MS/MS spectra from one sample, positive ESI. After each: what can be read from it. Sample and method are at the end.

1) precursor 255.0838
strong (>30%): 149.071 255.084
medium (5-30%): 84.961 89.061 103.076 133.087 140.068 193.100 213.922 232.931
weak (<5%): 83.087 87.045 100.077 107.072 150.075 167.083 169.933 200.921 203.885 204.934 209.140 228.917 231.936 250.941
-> Tentative composition C10H16NaO6+. Another ion of the same compound would help confirm this. Observed at 89 s.

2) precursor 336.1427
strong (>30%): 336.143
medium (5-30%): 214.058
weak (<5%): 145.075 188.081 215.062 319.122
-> Ion C16H19N5NaO2+, likely [M+Na]+ of C16H19N5O2; structure open. Observed at 94 s.

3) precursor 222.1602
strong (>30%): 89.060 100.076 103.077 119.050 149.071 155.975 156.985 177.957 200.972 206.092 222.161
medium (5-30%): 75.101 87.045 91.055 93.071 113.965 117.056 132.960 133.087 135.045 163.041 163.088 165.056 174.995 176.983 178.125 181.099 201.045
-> Assigned ions: 178.125 C11H16NO+, 149.071 C8H9N2O+, 119.050 C8H7O+, 100.076 C5H10NO+, 93.071 C7H9+, 91.055 C7H7+. Ion C12H20N3O+, likely [M+H]+ of C12H19N3O; structure open. Much of the strong signal is not assigned to this ion. Observed at 87 s.

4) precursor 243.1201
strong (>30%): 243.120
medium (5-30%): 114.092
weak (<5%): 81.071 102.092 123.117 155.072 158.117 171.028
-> Ion formula C10H20NaO5+; adduct and structure open. Another ion of the same compound would help confirm this. Observed at 87 s.

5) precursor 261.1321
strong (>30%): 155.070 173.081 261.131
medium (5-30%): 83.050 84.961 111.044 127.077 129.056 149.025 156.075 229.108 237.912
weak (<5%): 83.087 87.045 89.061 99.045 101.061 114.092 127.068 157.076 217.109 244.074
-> Probably not a sample metabolite as such: magnesium adduct ion, MgC12H19N3O2+. Observed at 92 s.

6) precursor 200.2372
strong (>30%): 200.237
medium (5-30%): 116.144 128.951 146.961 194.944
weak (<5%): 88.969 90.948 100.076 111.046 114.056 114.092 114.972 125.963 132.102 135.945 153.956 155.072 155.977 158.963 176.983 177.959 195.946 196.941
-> Tentative composition C13H30N+. This scan alone may not settle the call. Observed at 93 s.

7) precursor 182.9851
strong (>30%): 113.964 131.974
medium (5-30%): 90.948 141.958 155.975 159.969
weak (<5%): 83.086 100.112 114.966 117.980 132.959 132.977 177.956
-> Reads as inorganic or metal-containing ion. Observed at 88 s.

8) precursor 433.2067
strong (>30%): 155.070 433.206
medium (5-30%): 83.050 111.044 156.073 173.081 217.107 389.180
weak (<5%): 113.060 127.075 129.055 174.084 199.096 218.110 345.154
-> Fragment formulas: 389.180 C18H29O9+, 217.107 C10H17O5+, 173.081 C8H13O4+, 111.044 C6H7O2+. [M+H]+ of C20H32O10; best candidate, uncertain: 1,4,7,14,17,20-hexaoxacyclohexacosane-8,13,21,26-tetrone, O=C1CCCCC(=O)OCCOCCOC(=O)CCCCC(=O)OCCOCCO1. Class: Carboxylic acids and derivatives. Observed at 91 s.
Possible structures for C20H32O10 [M+H]+ (probability): 1,4,7,14,17,20-hexaoxacyclohexacosane-8,13,21,26-tetrone, O=C1CCCCC(=O)OCCOCCOC(=O)CCCCC(=O)OCCOCCO1 (0.67); other (0.33)

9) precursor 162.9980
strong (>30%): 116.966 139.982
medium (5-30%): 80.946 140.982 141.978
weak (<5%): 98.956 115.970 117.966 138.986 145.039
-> Reads as inorganic or metal-containing ion. Observed at 88 s.

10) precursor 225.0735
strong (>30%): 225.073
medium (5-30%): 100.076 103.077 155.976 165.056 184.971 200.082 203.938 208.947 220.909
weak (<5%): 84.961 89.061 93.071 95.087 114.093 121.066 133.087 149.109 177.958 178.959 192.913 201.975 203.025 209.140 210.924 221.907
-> Tentative composition C9H14NaO5+. Another ion of the same compound would help confirm this. Observed at 94 s.

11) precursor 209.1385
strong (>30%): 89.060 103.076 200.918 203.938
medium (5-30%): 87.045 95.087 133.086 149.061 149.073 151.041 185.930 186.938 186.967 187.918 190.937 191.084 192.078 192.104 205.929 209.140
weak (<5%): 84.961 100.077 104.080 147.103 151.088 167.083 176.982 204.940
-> Assigned ions: 103.076 C5H11O2+, 95.087 C7H11+, 89.060 C4H9O2+, 87.045 C4H7O2+. Tentatively COCCOCCOCCOCCO or a related isomer (C9H20O5, [M+H]+). Much of the strong signal is not assigned to this ion. Observed at 88 s.

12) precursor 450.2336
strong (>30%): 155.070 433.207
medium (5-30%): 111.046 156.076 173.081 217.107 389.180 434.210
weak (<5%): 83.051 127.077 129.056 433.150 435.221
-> Assigned ions: 433.207 C20H33O10+, 389.180 C18H29O9+, 217.107 C10H17O5+, 173.081 C8H13O4+, 111.046 C6H7O2+, 83.051 C5H7O+. Likely 1,4,7,14,17,20-hexaoxacyclohexacosane-8,13,21,26-tetrone, O=C1CCCCC(=O)OCCOCCOC(=O)CCCCC(=O)OCCOCCO1 (C20H32O10, [M+NH4]+). Class: Carboxylic acids and derivatives. Observed at 92 s.
Possible structures for C20H32O10 [M+NH4]+ (probability): 1,4,7,14,17,20-hexaoxacyclohexacosane-8,13,21,26-tetrone, O=C1CCCCC(=O)OCCOCCOC(=O)CCCCC(=O)OCCOCCO1 (0.74); other (0.26)

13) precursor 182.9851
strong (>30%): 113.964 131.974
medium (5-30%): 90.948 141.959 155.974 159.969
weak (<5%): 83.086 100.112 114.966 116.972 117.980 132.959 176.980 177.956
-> Reads as inorganic or metal-containing ion. Observed at 95 s.

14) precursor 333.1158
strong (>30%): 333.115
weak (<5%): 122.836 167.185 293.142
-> Tentative composition C12H22NaO9+. This scan alone may not settle the call. Observed at 93 s.

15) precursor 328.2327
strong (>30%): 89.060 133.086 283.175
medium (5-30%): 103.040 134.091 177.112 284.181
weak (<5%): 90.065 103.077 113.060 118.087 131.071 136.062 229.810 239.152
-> Fragment formulas: 283.175 C12H27O7+, 89.060 C4H9O2+. [M+NH4]+ of C14H30O7; best candidate, uncertain: CCOCCOCCOCCOCCOCCOCCO. Class: Organooxygen compounds. Observed at 88 s.
Possible structures for C14H30O7 [M+NH4]+ (probability): CCOCCOCCOCCOCCOCCOCCO (0.62); other (0.38)

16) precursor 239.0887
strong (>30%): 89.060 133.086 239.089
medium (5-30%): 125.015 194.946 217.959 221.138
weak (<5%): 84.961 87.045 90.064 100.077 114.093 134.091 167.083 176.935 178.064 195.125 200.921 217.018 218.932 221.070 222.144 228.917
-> [M+Na]+ of C10H16O5; best candidate, uncertain: Lactone G (AA-DEG), O=C1CCCCC(=O)OCCOCCO1. Another ion of the same compound would help confirm this. Observed at 91 s.

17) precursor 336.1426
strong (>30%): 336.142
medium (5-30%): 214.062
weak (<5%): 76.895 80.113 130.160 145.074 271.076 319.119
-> Ion C16H19N5NaO2+, likely [M+Na]+ of C16H19N5O2; structure open. This scan alone may not settle the call. Observed at 88 s.

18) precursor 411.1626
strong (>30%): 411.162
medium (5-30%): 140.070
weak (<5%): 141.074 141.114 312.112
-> Ion formula C18H28NaO9+; adduct and structure open. Another ion of the same compound would help confirm this. Observed at 90 s.

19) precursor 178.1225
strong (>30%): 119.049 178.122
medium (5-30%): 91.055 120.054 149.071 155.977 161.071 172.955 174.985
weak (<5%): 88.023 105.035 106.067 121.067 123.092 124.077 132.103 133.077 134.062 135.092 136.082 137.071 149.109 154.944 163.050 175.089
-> Fragment formulas: 119.049 C8H7O+, 106.067 C7H8N+, 105.035 C7H5O+, 91.055 C7H7+. Tentative composition C11H16NO+. Observed at 95 s.

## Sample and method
Species: Homo sapiens
Acquired on: Q Exactive
Preparation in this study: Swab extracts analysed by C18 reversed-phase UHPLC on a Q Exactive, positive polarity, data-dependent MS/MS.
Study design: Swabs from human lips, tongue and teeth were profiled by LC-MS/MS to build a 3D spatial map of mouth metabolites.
Method: C18 RP-UHPLC, Q Exactive, positive mode
Material: mouth swab
Data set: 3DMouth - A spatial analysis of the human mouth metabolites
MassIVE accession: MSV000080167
